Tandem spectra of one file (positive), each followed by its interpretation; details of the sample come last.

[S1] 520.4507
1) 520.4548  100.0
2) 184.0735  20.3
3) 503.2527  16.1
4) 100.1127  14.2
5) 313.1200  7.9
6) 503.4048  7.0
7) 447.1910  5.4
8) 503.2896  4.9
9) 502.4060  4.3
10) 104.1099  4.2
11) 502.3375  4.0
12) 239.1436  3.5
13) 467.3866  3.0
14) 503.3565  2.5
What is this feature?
By mass alone: 100.1127 C6H14N+. Elutes at 130 s.

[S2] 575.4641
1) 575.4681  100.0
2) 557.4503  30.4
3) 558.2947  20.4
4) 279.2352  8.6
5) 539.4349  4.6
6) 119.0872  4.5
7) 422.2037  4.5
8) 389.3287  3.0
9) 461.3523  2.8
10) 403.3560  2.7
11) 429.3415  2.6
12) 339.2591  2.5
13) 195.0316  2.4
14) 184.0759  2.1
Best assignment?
Tentative composition C36H63O5+. Elutes at 111 s.

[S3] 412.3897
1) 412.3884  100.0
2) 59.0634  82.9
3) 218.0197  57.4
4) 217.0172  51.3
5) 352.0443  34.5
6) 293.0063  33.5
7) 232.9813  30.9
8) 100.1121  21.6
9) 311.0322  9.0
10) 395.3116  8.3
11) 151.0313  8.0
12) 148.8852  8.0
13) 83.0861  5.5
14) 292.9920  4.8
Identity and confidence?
By mass alone: 100.1121 C6H14N+, 83.0861 C6H11+. Elutes at 123 s.

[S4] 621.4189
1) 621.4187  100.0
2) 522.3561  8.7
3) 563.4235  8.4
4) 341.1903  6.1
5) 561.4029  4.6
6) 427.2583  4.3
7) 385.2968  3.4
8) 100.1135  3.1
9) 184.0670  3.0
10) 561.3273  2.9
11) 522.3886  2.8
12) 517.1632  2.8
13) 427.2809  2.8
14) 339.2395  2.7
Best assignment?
Mass differences fit C2H4O2 to 561.4029. By mass alone: 100.1135 C6H14N+. Elutes at 121 s.

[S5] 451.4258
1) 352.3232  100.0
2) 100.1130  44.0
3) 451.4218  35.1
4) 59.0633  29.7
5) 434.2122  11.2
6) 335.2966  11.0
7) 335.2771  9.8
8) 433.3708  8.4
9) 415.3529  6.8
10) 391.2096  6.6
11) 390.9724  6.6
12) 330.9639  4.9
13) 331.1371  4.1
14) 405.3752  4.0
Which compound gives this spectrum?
Ranked ion formulas (unconfirmed): C28H55N2O2+ (36% of fragment height). By mass alone: 100.1130 C6H14N+. Elutes at 128 s.

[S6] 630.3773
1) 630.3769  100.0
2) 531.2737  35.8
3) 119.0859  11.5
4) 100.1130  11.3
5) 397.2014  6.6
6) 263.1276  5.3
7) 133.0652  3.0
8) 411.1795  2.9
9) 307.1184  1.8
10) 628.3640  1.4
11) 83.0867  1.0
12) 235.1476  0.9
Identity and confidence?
Ranked ion formulas (unconfirmed): C39H52NO6+ (100% of fragment height). By mass alone: 119.0859 C9H11+, 100.1130 C6H14N+. Elutes at 132 s.

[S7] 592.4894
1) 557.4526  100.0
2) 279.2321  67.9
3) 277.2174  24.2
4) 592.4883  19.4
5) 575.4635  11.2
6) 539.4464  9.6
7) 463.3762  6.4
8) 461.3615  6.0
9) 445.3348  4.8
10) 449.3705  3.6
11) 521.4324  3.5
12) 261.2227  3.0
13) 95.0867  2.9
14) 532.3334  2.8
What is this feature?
Ion C36H66NO5+, likely [M+NH4]+ of C36H62O5; structure open. Elutes at 108 s.

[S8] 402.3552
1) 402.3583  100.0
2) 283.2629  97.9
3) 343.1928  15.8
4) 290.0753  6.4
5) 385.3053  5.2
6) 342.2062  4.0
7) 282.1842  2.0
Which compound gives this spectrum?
Tentative composition C23H48NO4+. This scan alone may not settle the call. Confidence 0.77. Elutes at 115 s.
Assigned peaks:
402.3583 C23H48NO4+ (precursor)
283.2629 C18H35O2+

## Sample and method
Organism: Homo sapiens
Clinical group: healthy control
Method: positive mode QTOF
Material: fasted plasma
Data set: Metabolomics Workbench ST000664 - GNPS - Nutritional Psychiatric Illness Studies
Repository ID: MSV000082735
